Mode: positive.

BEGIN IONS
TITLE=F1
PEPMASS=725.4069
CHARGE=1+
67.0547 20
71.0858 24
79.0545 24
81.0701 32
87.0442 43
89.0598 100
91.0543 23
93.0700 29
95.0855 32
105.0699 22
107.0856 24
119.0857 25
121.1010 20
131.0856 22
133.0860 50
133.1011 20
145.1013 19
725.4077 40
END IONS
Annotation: Candidate ion formulas, none certain: C33H61N2O15+ 0.24. Small ions: 145.1013 C11H13+, 133.1011 C10H13+, 133.0860 C6H13O3+, 131.0856 C10H11+, 121.1010 C9H13+, 119.0857 C9H11+, 107.0856 C8H11+, 105.0699 C8H9+, 95.0855 C7H11+, 93.0700 C7H9+, 91.0543 C7H7+, 89.0598 C4H9O2+, 87.0442 C4H7O2+, 81.0701 C6H9+, 79.0545 C6H7+, 71.0858 C5H11+, 67.0547 C5H7+. Observed at 440 s.

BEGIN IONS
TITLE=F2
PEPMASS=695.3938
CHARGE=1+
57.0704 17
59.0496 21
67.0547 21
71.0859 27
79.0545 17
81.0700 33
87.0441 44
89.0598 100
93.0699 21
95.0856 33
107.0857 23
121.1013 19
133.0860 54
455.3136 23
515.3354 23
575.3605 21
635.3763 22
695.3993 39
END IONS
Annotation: Small ions: 133.0860 C6H13O3+, 121.1013 C9H13+, 107.0857 C8H11+, 95.0856 C7H11+, 93.0699 C7H9+, 89.0598 C4H9O2+, 87.0441 C4H7O2+, 81.0700 C6H9+, 79.0545 C6H7+, 71.0859 C5H11+, 67.0547 C5H7+, 59.0496 C3H7O+, 57.0704 C4H9+. Observed at 441 s.

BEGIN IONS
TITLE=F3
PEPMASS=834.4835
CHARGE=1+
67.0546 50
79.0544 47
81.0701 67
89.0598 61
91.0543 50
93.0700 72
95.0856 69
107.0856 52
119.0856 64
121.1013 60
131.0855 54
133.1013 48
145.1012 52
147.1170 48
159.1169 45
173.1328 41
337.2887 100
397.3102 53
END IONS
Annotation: Small ions: 173.1328 C13H17+, 159.1169 C12H15+, 147.1170 C11H15+, 145.1012 C11H13+, 133.1013 C10H13+, 131.0855 C10H11+, 121.1013 C9H13+, 119.0856 C9H11+, 107.0856 C8H11+, 95.0856 C7H11+, 93.0700 C7H9+, 91.0543 C7H7+, 89.0598 C4H9O2+, 81.0701 C6H9+, 79.0544 C6H7+, 67.0546 C5H7+. Observed at 441 s.

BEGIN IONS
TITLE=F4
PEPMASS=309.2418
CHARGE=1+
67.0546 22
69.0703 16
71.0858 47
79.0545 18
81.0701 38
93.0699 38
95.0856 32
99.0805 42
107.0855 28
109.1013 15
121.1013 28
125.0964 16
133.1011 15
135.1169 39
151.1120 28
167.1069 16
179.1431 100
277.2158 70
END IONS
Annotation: Tentatively the lipid FA 18:3;O methyl ester (C19H32O3, [M+H]+). Observed at 442 s.
Annotated peaks: 277.2158: C18H29O2+ loss of CH4O | 179.1431: C12H19O+ | 167.1069: C10H15O2+ | 151.1120: C10H15O+ | 135.1169: C10H15+ | 133.1011: C10H13+ | 125.0964: C8H13O+ | 121.1013: C9H13+ | 109.1013: C8H13+ | 107.0855: C8H11+ | 99.0805: C6H11O+ | 95.0856: C7H11+ | 93.0699: C7H9+ | 81.0701: C6H9+ | 79.0545: C6H7+ | 71.0858: C5H11+ | 69.0703: C5H9+ | 67.0546: C5H7+

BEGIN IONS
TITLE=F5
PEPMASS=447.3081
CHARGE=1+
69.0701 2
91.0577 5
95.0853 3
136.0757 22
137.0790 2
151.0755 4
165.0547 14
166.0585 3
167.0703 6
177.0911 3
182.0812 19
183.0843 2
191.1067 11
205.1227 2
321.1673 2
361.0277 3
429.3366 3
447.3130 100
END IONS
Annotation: Small ions: 136.0757 C8H10NO+, 95.0853 C7H11+, 69.0701 C5H9+. Observed at 442 s.

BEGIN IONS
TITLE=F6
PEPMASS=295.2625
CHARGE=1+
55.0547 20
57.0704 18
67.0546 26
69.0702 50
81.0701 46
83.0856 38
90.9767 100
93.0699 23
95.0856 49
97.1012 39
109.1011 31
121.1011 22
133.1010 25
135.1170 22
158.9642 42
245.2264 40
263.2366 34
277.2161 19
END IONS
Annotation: Likely formula C19H34O2 ([M+H]+, ion C19H35O2+). Likely class: Fatty Acyls. Observed at 443 s.
Annotated peaks: 263.2366: C18H31O+ loss of CH4O | 245.2264: C18H29+ loss of CH6O2 | 135.1170: C10H15+ | 133.1010: C10H13+ | 121.1011: C9H13+ | 109.1011: C8H13+ | 97.1012: C7H13+ | 95.0856: C7H11+ | 93.0699: C7H9+ | 83.0856: C6H11+ | 81.0701: C6H9+ | 69.0702: C5H9+ | 67.0546: C5H7+ | 57.0704: C4H9+ | 55.0547: C4H7+

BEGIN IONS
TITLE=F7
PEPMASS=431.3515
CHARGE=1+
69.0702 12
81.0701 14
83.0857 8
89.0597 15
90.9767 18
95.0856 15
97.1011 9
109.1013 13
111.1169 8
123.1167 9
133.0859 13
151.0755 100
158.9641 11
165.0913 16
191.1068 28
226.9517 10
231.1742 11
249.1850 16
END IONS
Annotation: Likely formula C28H46O3 ([M+H]+, ion C28H47O3+). Likely class: Prenol lipids. Observed at 443 s.
Annotated peaks: 249.1850: C16H25O2+ | 231.1742: C16H23O+ | 191.1068: C12H15O2+ | 165.0913: C10H13O2+ | 151.0755: C9H11O2+ | 123.1167: C9H15+ | 111.1169: C8H15+ | 109.1013: C8H13+ | 97.1011: C7H13+ | 95.0856: C7H11+ | 83.0857: C6H11+ | 81.0701: C6H9+ | 69.0702: C5H9+
Structure candidates for C28H46O3 [M+H]+, most likely first: 9% Cc1c(O)cc2c(c1C)OC(C)(CCCC(C)CCCC(C)CCC1OC1(C)C)CC2 (in silico) | 5% Cc1cc(O)c(C)c2c1OC(C)(CCCC(C)CCCC(C)CCC1OC1(C)C)CC2 (in silico) | 3% Cc1c(O)cc2c(c1C)OC(C)(CCCC(C)CCCC(C)CCCC(C)C=O)CC2 (in silico) | 83% other

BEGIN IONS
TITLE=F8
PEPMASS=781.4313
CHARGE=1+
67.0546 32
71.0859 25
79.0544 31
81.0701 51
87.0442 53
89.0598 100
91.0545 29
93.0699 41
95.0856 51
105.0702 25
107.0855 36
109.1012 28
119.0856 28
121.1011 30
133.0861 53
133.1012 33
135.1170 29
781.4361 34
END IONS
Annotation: Small ions: 135.1170 C10H15+, 133.1012 C10H13+, 133.0861 C6H13O3+, 121.1011 C9H13+, 119.0856 C9H11+, 109.1012 C8H13+, 107.0855 C8H11+, 105.0702 C8H9+, 95.0856 C7H11+, 93.0699 C7H9+, 91.0545 C7H7+, 89.0598 C4H9O2+, 87.0442 C4H7O2+, 81.0701 C6H9+, 79.0544 C6H7+, 71.0859 C5H11+, 67.0546 C5H7+. Observed at 443 s.

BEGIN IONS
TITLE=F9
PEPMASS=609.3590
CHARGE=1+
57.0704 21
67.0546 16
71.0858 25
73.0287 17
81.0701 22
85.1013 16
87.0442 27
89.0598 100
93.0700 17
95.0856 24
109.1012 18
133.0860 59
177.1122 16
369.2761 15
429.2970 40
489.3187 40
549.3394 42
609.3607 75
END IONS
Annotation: Candidate ion formulas, none certain: C28H53N2O12+ 0.16. Neutral losses: C2H4O2 to 549.3394, C6H12O6 to 429.2970. Small ions: 133.0860 C6H13O3+, 109.1012 C8H13+, 95.0856 C7H11+, 93.0700 C7H9+, 89.0598 C4H9O2+, 87.0442 C4H7O2+, 85.1013 C6H13+, 81.0701 C6H9+, 73.0287 C3H5O2+, 71.0858 C5H11+, 67.0546 C5H7+, 57.0704 C4H9+. Observed at 443 s.

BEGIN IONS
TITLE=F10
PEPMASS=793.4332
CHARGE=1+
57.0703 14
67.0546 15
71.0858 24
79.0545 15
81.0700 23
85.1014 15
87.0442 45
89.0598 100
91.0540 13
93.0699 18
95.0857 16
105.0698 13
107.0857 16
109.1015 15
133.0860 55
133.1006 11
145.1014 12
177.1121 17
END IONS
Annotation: Small ions: 145.1014 C11H13+, 133.1006 C10H13+, 133.0860 C6H13O3+, 109.1015 C8H13+, 107.0857 C8H11+, 105.0698 C8H9+, 95.0857 C7H11+, 93.0699 C7H9+, 91.0540 C7H7+, 89.0598 C4H9O2+, 87.0442 C4H7O2+, 85.1014 C6H13+, 81.0700 C6H9+, 79.0545 C6H7+, 71.0858 C5H11+, 67.0546 C5H7+, 57.0703 C4H9+. Observed at 445 s.

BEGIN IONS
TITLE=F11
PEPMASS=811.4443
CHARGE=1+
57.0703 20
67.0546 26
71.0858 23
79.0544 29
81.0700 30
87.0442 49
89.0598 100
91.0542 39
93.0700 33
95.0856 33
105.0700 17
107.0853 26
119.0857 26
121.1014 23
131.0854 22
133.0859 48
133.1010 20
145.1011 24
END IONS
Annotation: Small ions: 145.1011 C11H13+, 133.1010 C10H13+, 133.0859 C6H13O3+, 131.0854 C10H11+, 121.1014 C9H13+, 119.0857 C9H11+, 107.0853 C8H11+, 105.0700 C8H9+, 95.0856 C7H11+, 93.0700 C7H9+, 91.0542 C7H7+, 89.0598 C4H9O2+, 87.0442 C4H7O2+, 81.0700 C6H9+, 79.0544 C6H7+, 71.0858 C5H11+, 67.0546 C5H7+, 57.0703 C4H9+. Observed at 445 s.

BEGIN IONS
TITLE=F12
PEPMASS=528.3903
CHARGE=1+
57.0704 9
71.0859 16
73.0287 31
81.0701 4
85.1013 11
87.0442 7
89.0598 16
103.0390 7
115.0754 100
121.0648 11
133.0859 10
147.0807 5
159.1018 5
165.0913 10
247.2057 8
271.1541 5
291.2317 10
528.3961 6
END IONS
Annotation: Tentatively C=COCCOCCOCCOCCOCCOCCOc1ccc(CCCCCCCCC)cc1 or a related isomer (C29H50O7, [M+NH4]+). Observed at 446 s.
Annotated peaks: 291.2317: C19H31O2+ | 271.1541: C14H23O5+ | 247.2057: C17H27O+ | 165.0913: C10H13O2+ | 159.1018: C8H15O3+ | 147.0807: C10H11O+ | 121.0648: C8H9O+ | 115.0754: C6H11O2+ | 103.0390: C4H7O3+ | 87.0442: C4H7O2+ | 85.1013: C6H13+ | 73.0287: C3H5O2+ | 71.0859: C5H11+ | 57.0704: C4H9+
Structure candidates for C29H50O7 [M+NH4]+, most likely first: 30% CCCCCCCCCc1ccc(OCCOCCOCCOCCOCCOC(=O)CCC)cc1 | 16% C=COCCOCCOCCOCCOCCOCCOc1ccc(CCCCCCCCC)cc1 | 54% other

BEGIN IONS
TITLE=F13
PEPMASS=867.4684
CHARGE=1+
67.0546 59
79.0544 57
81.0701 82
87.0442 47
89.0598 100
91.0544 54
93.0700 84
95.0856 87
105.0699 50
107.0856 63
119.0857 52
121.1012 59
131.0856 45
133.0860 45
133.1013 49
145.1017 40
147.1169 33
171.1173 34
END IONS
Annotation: Likely formula C43H72O16 ([M+Na]+, ion C43H72NaO16+). This ion alone may not settle the call. Observed at 447 s.
Annotated peaks: 171.1173: C13H15+ | 147.1169: C11H15+ | 145.1017: C11H13+ | 133.1013: C10H13+ | 133.0860: C6H13O3+ | 131.0856: C10H11+ | 121.1012: C9H13+ | 119.0857: C9H11+ | 107.0856: C8H11+ | 105.0699: C8H9+ | 95.0856: C7H11+ | 93.0700: C7H9+ | 91.0544: C7H7+ | 89.0598: C4H9O2+ | 87.0442: C4H7O2+ | 81.0701: C6H9+ | 79.0544: C6H7+ | 67.0546: C5H7+

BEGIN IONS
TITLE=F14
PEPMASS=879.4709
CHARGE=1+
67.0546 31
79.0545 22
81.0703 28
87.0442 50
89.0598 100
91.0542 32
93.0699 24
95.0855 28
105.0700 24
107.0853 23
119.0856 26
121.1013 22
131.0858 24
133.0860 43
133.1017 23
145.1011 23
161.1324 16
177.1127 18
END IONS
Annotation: Best ion formula, uncertain: C44H72NaO16+. This ion alone may not settle the call. Observed at 447 s.
Annotated peaks: 177.1127: C8H17O4+ | 161.1324: C12H17+ | 145.1011: C11H13+ | 133.1017: C10H13+ | 133.0860: C6H13O3+ | 131.0858: C10H11+ | 121.1013: C9H13+ | 119.0856: C9H11+ | 107.0853: C8H11+ | 105.0700: C8H9+ | 95.0855: C7H11+ | 93.0699: C7H9+ | 91.0542: C7H7+ | 89.0598: C4H9O2+ | 87.0442: C4H7O2+ | 81.0703: C6H9+ | 79.0545: C6H7+ | 67.0546: C5H7+

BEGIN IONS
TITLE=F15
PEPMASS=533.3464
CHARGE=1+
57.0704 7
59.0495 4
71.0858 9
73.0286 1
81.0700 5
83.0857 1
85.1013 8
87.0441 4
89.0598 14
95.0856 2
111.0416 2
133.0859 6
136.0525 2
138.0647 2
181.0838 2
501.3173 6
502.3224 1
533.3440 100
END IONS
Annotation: Likely formula C29H50O7 ([M+Na]+, ion C29H50NaO7+). This ion alone may not settle the call. Observed at 447 s.
Annotated peaks: 533.3440: C29H50NaO7+ precursor | 501.3173: C28H46NaO6+ loss of CH4O | 181.0838: C8H14NaO3+ | 136.0525: C8H8O2+• | 111.0416: C4H8NaO2+ | 95.0856: C7H11+ | 87.0441: C4H7O2+ | 85.1013: C6H13+ | 83.0857: C6H11+ | 81.0700: C6H9+ | 73.0286: C3H5O2+ | 71.0858: C5H11+ | 59.0495: C3H7O+ | 57.0704: C4H9+

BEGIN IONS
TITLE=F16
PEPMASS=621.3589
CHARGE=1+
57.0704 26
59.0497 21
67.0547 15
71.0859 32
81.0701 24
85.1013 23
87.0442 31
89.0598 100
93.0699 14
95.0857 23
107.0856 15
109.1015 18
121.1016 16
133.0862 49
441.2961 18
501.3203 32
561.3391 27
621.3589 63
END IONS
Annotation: Neutral losses: C2H4O2 to 561.3391, C6H12O6 to 441.2961. Small ions: 133.0862 C6H13O3+, 121.1016 C9H13+, 109.1015 C8H13+, 107.0856 C8H11+, 95.0857 C7H11+, 93.0699 C7H9+, 89.0598 C4H9O2+, 87.0442 C4H7O2+, 85.1013 C6H13+, 81.0701 C6H9+, 71.0859 C5H11+, 67.0547 C5H7+, 59.0497 C3H7O+, 57.0704 C4H9+. Observed at 447 s.

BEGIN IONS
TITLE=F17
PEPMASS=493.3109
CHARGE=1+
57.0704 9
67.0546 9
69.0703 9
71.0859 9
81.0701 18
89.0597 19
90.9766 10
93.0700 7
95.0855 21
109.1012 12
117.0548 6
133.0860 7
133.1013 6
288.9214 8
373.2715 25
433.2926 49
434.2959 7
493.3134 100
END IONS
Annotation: Likely formula C26H46O7 ([M+Na]+, ion C26H46NaO7+). Observed at 448 s.
Annotated peaks: 493.3134: C26H46NaO7+ precursor | 433.2926: C24H42NaO5+ loss of C2H4O2 | 373.2715: C22H38NaO3+ | 133.1013: C10H13+ | 117.0548: C5H9O3+ | 109.1012: C8H13+ | 95.0855: C7H11+ | 93.0700: C7H9+ | 81.0701: C6H9+ | 71.0859: C5H11+ | 69.0703: C5H9+ | 67.0546: C5H7+ | 57.0704: C4H9+

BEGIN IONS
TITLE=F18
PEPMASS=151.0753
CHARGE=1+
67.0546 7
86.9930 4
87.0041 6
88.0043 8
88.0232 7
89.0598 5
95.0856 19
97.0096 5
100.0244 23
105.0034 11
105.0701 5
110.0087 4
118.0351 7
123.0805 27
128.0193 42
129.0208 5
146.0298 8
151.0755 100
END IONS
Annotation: Best ion formula, uncertain: C9H11O2+. Observed at 449 s.

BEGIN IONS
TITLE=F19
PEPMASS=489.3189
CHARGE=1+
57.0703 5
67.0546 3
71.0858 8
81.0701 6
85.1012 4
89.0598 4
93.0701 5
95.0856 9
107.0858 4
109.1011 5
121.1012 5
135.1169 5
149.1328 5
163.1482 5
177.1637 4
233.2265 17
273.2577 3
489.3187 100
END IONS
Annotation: Candidate ion formulas, none certain: C29H45O6+ 0.30. Small ions: 163.1482 C12H19+, 149.1328 C11H17+, 135.1169 C10H15+, 121.1012 C9H13+, 109.1011 C8H13+, 107.0858 C8H11+, 95.0856 C7H11+, 93.0701 C7H9+, 89.0598 C4H9O2+, 85.1012 C6H13+, 81.0701 C6H9+, 71.0858 C5H11+, 67.0546 C5H7+, 57.0703 C4H9+. Observed at 450 s.

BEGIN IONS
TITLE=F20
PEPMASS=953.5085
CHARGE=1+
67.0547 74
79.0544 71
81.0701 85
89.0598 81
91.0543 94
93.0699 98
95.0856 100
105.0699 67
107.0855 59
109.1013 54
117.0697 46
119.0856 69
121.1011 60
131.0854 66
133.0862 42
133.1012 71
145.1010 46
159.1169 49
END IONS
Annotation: Likely formula C47H78O18 ([M+Na]+, ion C47H78NaO18+). This ion alone may not settle the call. Observed at 451 s.
Annotated peaks: 159.1169: C12H15+ | 145.1010: C11H13+ | 133.1012: C10H13+ | 133.0862: C6H13O3+ | 131.0854: C10H11+ | 121.1011: C9H13+ | 119.0856: C9H11+ | 117.0697: C9H9+ | 109.1013: C8H13+ | 107.0855: C8H11+ | 105.0699: C8H9+ | 95.0856: C7H11+ | 93.0699: C7H9+ | 91.0543: C7H7+ | 89.0598: C4H9O2+ | 81.0701: C6H9+ | 79.0544: C6H7+ | 67.0547: C5H7+

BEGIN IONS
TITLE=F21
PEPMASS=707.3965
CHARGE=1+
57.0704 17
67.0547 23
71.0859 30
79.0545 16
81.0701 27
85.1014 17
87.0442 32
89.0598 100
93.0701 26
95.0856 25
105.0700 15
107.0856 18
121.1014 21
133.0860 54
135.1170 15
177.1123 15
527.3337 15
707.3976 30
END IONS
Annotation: Candidate ion formulas, none certain: C31H64O15P+ 0.78; C36H60NaO12+ 0.20. Top candidate: [M+H]+ of C31H63O15P. Under C31H64O15P+: fragments: 527.3337 C25H52O9P+, 177.1123 C8H17O4+, 135.1170 C10H15+, 133.0860 C6H13O3+, 121.1014 C9H13+, 107.0856 C8H11+, 105.0700 C8H9+, 95.0856 C7H11+, 93.0701 C7H9+, 89.0598 C4H9O2+, 87.0442 C4H7O2+, 85.1014 C6H13+, 81.0701 C6H9+, 79.0545 C6H7+, 71.0859 C5H11+, 67.0547 C5H7+, 57.0704 C4H9+. Neutral losses: C6H12O6 to 527.3337. Observed at 451 s.

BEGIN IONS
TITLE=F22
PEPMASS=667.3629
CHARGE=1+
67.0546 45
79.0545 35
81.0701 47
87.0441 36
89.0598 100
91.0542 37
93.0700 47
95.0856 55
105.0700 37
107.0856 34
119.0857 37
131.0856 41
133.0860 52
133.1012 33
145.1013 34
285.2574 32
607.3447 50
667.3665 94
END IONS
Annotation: Neutral losses: C2H4O2 to 607.3447. Small ions: 145.1013 C11H13+, 133.1012 C10H13+, 133.0860 C6H13O3+, 131.0856 C10H11+, 119.0857 C9H11+, 107.0856 C8H11+, 105.0700 C8H9+, 95.0856 C7H11+, 93.0700 C7H9+, 91.0542 C7H7+, 89.0598 C4H9O2+, 87.0441 C4H7O2+, 81.0701 C6H9+, 79.0545 C6H7+, 67.0546 C5H7+. Observed at 451 s.

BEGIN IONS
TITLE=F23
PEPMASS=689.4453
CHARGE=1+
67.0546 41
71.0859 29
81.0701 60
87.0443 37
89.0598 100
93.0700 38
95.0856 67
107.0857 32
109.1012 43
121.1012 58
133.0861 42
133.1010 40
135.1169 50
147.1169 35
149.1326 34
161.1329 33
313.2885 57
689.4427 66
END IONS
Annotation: Best ion formula, uncertain: C34H66NaO12+. Observed at 451 s.
Annotated peaks: 689.4427: C34H66NaO12+ precursor | 313.2885: C23H37+ | 161.1329: C12H17+ | 149.1326: C11H17+ | 147.1169: C11H15+ | 135.1169: C10H15+ | 133.1010: C10H13+ | 133.0861: C6H13O3+ | 121.1012: C9H13+ | 109.1012: C8H13+ | 107.0857: C8H11+ | 95.0856: C7H11+ | 93.0700: C7H9+ | 89.0598: C4H9O2+ | 87.0443: C4H7O2+ | 81.0701: C6H9+ | 71.0859: C5H11+ | 67.0546: C5H7+

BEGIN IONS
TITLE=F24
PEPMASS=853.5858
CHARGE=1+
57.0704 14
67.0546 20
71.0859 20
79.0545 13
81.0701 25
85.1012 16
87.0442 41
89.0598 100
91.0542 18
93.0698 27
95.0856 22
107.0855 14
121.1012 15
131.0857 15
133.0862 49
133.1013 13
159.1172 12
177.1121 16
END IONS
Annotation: Likely formula C42H86O15 ([M+Na]+, ion C42H86NaO15+). This ion alone may not settle the call. Observed at 452 s.
Annotated peaks: 177.1121: C8H17O4+ | 159.1172: C12H15+ | 133.1013: C10H13+ | 133.0862: C6H13O3+ | 131.0857: C10H11+ | 121.1012: C9H13+ | 107.0855: C8H11+ | 95.0856: C7H11+ | 93.0698: C7H9+ | 91.0542: C7H7+ | 89.0598: C4H9O2+ | 87.0442: C4H7O2+ | 85.1012: C6H13+ | 81.0701: C6H9+ | 79.0545: C6H7+ | 71.0859: C5H11+ | 67.0546: C5H7+ | 57.0704: C4H9+

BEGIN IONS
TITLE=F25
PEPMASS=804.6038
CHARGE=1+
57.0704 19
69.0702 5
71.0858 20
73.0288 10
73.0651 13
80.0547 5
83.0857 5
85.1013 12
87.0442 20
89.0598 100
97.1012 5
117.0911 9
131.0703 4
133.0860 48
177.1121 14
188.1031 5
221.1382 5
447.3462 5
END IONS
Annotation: Tentatively CCCCCCCCCCCCCCOCCOCCOCCOCCOCCOCCOCCOCCOCCOCCOCCOCCOCCO or a related isomer (C40H82O14, [M+NH4]+). Likely class: Organooxygen compounds. Observed at 453 s.
Annotated peaks: 221.1382: C10H21O5+ | 177.1121: C8H17O4+ | 133.0860: C6H13O3+ | 131.0703: C6H11O3+ | 117.0911: C6H13O2+ | 97.1012: C7H13+ | 89.0598: C4H9O2+ | 87.0442: C4H7O2+ | 85.1013: C6H13+ | 83.0857: C6H11+ | 73.0651: C4H9O+ | 73.0288: C3H5O2+ | 71.0858: C5H11+ | 69.0702: C5H9+ | 57.0704: C4H9+
Structure candidates for C40H82O14 [M+NH4]+, most likely first: 37% CCCCCCCCCCCCCCOCCOCCOCCOCCOCCOCCOCCOCCOCCOCCOCCOCCOCCO | 63% other

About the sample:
Organism or sample type: Homo sapiens
Acquired on: Q Exactive
Study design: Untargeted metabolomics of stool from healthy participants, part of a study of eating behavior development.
Method: C18 RP-UHPLC, Q Exactive, positive mode
Extract: ethanol-water (9:1)
Material: stool
Clinical group: healthy
Data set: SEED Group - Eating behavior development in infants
